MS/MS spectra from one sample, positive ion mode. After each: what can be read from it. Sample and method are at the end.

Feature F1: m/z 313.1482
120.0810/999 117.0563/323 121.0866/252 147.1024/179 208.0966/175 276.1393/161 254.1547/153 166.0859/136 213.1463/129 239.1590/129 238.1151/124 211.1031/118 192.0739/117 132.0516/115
Losses from the precursor: C2H5NO2 to 238.1151. tR 2.8 min.

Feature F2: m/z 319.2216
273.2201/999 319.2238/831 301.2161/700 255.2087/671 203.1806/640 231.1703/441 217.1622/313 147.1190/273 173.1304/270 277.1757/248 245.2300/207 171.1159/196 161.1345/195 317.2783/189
Losses from the precursor: C3H6 to 277.1757. tR 4.3 min.

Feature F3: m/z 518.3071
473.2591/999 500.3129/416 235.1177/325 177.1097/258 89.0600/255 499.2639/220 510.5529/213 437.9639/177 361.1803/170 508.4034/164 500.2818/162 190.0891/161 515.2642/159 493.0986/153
Low-mass fragments fit 89.0600 C4H9O2+. tR 2.7 min.

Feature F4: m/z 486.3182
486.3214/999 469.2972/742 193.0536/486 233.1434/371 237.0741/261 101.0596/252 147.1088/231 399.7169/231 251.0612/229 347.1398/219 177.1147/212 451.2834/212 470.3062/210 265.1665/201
Losses from the precursor: H2O + NH3 to 451.2834. tR 3.9 min.

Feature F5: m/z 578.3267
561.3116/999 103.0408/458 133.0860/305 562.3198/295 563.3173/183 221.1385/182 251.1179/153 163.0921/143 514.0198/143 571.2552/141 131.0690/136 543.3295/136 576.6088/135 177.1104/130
Unassigned. tR 2.9 min.

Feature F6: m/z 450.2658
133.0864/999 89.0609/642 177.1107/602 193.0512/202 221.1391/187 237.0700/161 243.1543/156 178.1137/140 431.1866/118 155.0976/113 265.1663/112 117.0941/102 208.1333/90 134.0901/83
Low-mass fragments fit 89.0609 C4H9O2+. tR 3.4 min.

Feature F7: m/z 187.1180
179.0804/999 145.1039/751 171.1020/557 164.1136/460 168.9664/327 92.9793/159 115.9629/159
Best ion formula, uncertain: C10H16N2Na+. Another ion of the same compound would help confirm this. tR 4.3 min.

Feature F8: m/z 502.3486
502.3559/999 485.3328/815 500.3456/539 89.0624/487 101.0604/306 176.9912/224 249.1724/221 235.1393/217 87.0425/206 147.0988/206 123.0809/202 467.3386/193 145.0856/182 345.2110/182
Low-mass fragments fit 87.0425 C4H7O2+. tR 3.7 min.

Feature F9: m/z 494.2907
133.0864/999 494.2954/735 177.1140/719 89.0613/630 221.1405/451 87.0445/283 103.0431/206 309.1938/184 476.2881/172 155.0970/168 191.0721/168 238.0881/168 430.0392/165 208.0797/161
Low-mass fragments fit 89.0613 C4H9O2+, 87.0445 C4H7O2+. tR 3.5 min.

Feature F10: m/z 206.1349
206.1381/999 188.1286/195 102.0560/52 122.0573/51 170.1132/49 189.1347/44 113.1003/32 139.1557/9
Losses from the precursor: 2 H2O to 170.1132. tR 2.7 min.

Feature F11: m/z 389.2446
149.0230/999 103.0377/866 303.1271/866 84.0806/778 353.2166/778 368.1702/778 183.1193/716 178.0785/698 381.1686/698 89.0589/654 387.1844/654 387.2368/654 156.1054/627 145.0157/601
Low-mass fragments fit 103.0377 C4H7O3+, 89.0589 C4H9O2+, 84.0806 C5H10N+. tR 3.8 min.

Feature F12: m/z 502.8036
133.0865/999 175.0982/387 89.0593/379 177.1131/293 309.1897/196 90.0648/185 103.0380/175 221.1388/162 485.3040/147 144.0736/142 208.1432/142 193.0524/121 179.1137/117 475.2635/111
Low-mass fragments fit 103.0380 C4H7O3+, 89.0593 C4H9O2+. tR 3.5 min.

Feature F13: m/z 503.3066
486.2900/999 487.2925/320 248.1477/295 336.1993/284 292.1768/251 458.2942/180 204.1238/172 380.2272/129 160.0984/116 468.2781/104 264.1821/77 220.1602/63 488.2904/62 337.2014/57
Best ion formula, uncertain: C22H47O12+. This scan alone may not settle the call. Much of the strong signal is not assigned to this ion. tR 2.6 min.

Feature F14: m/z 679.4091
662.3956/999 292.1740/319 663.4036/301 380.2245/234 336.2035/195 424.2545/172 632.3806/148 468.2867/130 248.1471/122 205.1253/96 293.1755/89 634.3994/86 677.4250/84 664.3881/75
Best ion formula, uncertain: C30H63O16+. This scan alone may not settle the call. Much of the strong signal is not assigned to this ion. tR 3.0 min.

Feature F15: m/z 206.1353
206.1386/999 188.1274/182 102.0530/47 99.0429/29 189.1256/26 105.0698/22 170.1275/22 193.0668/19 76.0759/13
Low-mass fragments fit 102.0530 C4H8NO2+. tR 3.6 min.

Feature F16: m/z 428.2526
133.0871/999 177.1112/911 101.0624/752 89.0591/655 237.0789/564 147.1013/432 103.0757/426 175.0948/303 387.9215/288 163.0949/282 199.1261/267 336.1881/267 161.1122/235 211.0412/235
Low-mass fragments fit 89.0591 C4H9O2+. tR 3.3 min.

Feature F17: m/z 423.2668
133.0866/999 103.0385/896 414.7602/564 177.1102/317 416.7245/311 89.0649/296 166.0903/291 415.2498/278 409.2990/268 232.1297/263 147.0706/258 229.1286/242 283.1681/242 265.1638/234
Low-mass fragments fit 103.0385 C4H7O3+. tR 3.3 min.

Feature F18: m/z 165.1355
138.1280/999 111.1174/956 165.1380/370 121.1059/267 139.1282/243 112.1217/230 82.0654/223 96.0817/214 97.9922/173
Low-mass fragments fit 111.1174 C8H15+. tR 4.3 min.

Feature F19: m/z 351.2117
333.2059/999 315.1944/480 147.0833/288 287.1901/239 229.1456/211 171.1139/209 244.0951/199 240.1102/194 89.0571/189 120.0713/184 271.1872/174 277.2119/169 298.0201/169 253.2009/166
Best ion formula, uncertain: C20H31O5+. This scan alone may not settle the call. tR 3.8 min.

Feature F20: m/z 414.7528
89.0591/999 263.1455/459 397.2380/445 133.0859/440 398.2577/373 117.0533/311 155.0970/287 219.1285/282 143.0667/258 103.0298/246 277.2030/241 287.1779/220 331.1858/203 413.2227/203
Low-mass fragments fit 117.0533 C5H9O3+, 89.0591 C4H9O2+. tR 3.3 min.

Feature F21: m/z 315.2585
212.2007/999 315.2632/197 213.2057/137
Candidate ion formulas, none certain: C16H35N4S+ 0.25. tR 4.0 min.

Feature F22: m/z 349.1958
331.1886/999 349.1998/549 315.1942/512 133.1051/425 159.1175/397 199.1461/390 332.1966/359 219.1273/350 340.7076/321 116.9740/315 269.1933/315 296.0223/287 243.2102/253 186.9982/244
Best ion formula, uncertain: C18H30NaO5+. Another ion of the same compound would help confirm this. tR 4.0 min.

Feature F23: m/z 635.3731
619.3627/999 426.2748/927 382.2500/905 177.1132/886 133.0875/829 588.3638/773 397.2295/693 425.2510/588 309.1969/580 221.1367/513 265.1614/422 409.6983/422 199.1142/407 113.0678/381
No confident match or formula. tR 3.1 min.

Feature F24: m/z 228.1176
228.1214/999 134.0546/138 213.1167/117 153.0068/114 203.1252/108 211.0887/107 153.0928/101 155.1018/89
Best ion formula, uncertain: C9H19NNaO4+. Another ion of the same compound would help confirm this. tR 3.9 min.

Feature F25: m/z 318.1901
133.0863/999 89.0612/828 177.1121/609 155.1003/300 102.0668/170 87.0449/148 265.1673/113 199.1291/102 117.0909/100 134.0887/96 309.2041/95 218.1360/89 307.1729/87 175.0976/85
Candidate ion formulas, none certain: C15H28NO6+ 0.59. The first would be C15H27NO6 as [M+H]+. If C15H28NO6+: assigned ions: 218.1360 C10H20NO4+, 177.1121 C8H17O4+, 175.0976 C8H15O4+, 133.0863 C6H13O3+, 117.0909 C6H13O2+, 89.0612 C4H9O2+, 87.0449 C4H7O2+. tR 3.0 min.

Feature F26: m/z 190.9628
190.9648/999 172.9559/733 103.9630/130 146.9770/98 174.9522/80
Reads as inorganic or metal-containing ion. This scan alone may not settle the call. tR 4.0 min.

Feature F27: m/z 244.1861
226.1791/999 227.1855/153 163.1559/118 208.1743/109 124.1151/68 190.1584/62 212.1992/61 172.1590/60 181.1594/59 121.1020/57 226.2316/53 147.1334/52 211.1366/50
Low-mass fragments fit 163.1559 C6H19N4O+. tR 4.1 min.

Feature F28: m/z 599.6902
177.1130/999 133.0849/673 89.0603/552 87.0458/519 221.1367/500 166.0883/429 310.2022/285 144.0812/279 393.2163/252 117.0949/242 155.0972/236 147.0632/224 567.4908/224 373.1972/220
Low-mass fragments fit 89.0603 C4H9O2+, 87.0458 C4H7O2+. tR 3.9 min.

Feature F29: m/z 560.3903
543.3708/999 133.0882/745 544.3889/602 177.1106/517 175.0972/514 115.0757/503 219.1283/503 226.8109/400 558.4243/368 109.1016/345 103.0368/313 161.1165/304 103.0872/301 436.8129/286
Low-mass fragments fit 109.1016 C8H13+, 103.0872 C4H11N2O+. tR 3.9 min.

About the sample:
Organism or sample type: Homo sapiens
Mass spectrometer: maXis
Preparation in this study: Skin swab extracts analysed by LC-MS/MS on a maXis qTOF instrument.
Sample metadata: material: skin swab extract
Study: skin swabs
